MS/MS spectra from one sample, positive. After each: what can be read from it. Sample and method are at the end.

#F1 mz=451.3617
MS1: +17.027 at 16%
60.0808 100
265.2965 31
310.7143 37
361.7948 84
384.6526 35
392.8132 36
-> Best ion formula, uncertain: C27H48NO4+. The selected precursor is its M+1 isotope peak. Elutes at 3.9 min. CE 21.

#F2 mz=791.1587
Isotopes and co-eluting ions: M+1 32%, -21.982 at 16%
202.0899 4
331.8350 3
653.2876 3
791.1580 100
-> Best ion formula, uncertain: C40H32NaO16+. Another ion of the same compound would help confirm this. Elutes at 4.0 min. CE 21.

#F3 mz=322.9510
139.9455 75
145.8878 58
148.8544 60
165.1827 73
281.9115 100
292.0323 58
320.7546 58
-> Reads as inorganic or metal-containing ion. Confidence 0.65. Elutes at 3.9 min. CE 21.

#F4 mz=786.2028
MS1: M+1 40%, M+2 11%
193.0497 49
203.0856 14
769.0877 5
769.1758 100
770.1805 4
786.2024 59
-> Losses from the precursor: NH3 to 769.1758. Fragments: 769.1758 C40H33O16+, 203.0856 C16H11+, 193.0497 C10H9O4+. Likely O=C1OCCOC(=O)c2ccc(cc2)C(=O)OCCOC(=O)c2ccc(cc2)C(=O)OCCOC(=O)c2ccc(cc2)C(=O)OCCOC(=O)c2ccc1cc2 (C40H32O16, [M+NH4]+). Confidence 0.71. Elutes at 4.1 min. CE 21.
Candidates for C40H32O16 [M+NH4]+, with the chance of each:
0.71 O=C1OCCOC(=O)c2ccc(cc2)C(=O)OCCOC(=O)c2ccc(cc2)C(=O)OCCOC(=O)c2ccc(cc2)C(=O)OCCOC(=O)c2ccc1cc2
0.29 something else

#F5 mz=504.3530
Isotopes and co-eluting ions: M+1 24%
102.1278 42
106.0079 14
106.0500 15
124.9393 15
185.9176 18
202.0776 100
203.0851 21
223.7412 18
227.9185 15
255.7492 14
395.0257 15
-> Formula: undetermined. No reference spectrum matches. Elutes at 3.9 min. CE 21.

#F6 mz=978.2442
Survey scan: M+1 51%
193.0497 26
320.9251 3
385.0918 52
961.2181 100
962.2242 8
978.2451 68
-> Losses from the precursor: NH3 to 961.2181. Fragments: 961.2181 C50H41O20+, 385.0918 C20H17O8+, 193.0497 C10H9O4+. Likely O=C1OCCOC(=O)c2ccc(cc2)C(=O)OCCOC(=O)c2ccc(cc2)C(=O)OCCOC(=O)c2ccc(cc2)C(=O)OCCOC(=O)c2ccc(cc2)C(=O)OCCOC(=O)c2ccc1cc2 (C50H40O20, [M+NH4]+). Confidence 0.79. Elutes at 4.2 min. CE 21.
Candidates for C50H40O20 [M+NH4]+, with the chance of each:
0.79 O=C1OCCOC(=O)c2ccc(cc2)C(=O)OCCOC(=O)c2ccc(cc2)C(=O)OCCOC(=O)c2ccc(cc2)C(=O)OCCOC(=O)c2ccc(cc2)C(=O)OCCOC(=O)c2ccc1cc2
0.21 something else

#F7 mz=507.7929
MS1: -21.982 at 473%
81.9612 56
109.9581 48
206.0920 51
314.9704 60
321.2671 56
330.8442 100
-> Reads as inorganic or metal-containing ion. Confidence 0.65. Elutes at 4.0 min. CE 21.

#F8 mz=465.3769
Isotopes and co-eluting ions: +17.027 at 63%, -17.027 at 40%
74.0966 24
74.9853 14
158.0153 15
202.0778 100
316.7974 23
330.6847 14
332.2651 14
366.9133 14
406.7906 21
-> Best ion formula, uncertain: C28H50NO4+. The selected precursor is its M+1 isotope peak. Elutes at 4.0 min. CE 21.

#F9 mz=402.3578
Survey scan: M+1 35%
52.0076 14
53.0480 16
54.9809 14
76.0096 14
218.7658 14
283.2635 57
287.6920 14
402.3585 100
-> Tentative formulas, best first: C23H48NO4+ 0.19. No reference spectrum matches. Elutes at 4.1 min. CE 21.

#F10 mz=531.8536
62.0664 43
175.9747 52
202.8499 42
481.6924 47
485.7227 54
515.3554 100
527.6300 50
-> Reads as inorganic or metal-containing ion. Confidence 0.65. The spectrum may be mixed. Elutes at 3.9 min. CE 21.

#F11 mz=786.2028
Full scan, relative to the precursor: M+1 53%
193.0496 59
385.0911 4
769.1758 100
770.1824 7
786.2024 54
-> Losses from the precursor: NH3 to 769.1758. Peaks explained: 769.1758 C40H33O16+, 193.0496 C10H9O4+. Likely O=C1OCCOC(=O)c2ccc(cc2)C(=O)OCCOC(=O)c2ccc(cc2)C(=O)OCCOC(=O)c2ccc(cc2)C(=O)OCCOC(=O)c2ccc1cc2 (C40H32O16, [M+NH4]+). Confidence 0.72. Elutes at 3.6 min. CE 21.
Candidates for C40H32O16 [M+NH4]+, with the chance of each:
0.72 O=C1OCCOC(=O)c2ccc(cc2)C(=O)OCCOC(=O)c2ccc(cc2)C(=O)OCCOC(=O)c2ccc(cc2)C(=O)OCCOC(=O)c2ccc1cc2
0.28 something else

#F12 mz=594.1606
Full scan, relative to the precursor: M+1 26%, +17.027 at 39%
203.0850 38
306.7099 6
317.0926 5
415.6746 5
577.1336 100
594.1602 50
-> Losses from the precursor: NH3 to 577.1336. Tentative formulas, best first: C30H28NO12+ 0.88. Top candidate: [M+NH4]+ of C30H24O12. If C30H28NO12+: assigned ions: 577.1336 C30H25O12+, 203.0850 C16H11+. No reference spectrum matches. Elutes at 4.2 min. CE 21.

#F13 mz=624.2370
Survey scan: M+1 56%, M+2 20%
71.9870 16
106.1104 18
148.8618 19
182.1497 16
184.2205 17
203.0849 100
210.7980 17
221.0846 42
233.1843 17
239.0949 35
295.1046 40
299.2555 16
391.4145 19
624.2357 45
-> Formula: undetermined. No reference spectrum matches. Elutes at 4.0 min. CE 21.

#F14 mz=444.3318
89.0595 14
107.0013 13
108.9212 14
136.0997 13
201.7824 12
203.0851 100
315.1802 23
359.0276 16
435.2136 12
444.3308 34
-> Best ion formula, uncertain: C24H46NO6+. A better scan would help confirm this. Elutes at 3.8 min. CE 21.

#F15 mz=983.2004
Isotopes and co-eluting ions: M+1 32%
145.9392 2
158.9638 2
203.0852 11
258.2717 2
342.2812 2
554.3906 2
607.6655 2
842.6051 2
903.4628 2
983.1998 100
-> Composition C50H40NaO20+; not identified further. Another ion of the same compound would help confirm this. Elutes at 4.2 min. CE 21.

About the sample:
Organism: Homo sapiens; human cytomegalovirus
MS platform: Thermo Orbitrap Exploris 240
Preparation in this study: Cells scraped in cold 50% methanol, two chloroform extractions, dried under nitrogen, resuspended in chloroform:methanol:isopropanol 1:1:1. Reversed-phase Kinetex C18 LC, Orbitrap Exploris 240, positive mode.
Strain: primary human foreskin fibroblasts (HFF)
Treatment: HCMV infection with vehicle (water)
Time: 72 hours post infection
Material: cultured primary fibroblast cells
Method: positive mode, reversed phase C18
Project: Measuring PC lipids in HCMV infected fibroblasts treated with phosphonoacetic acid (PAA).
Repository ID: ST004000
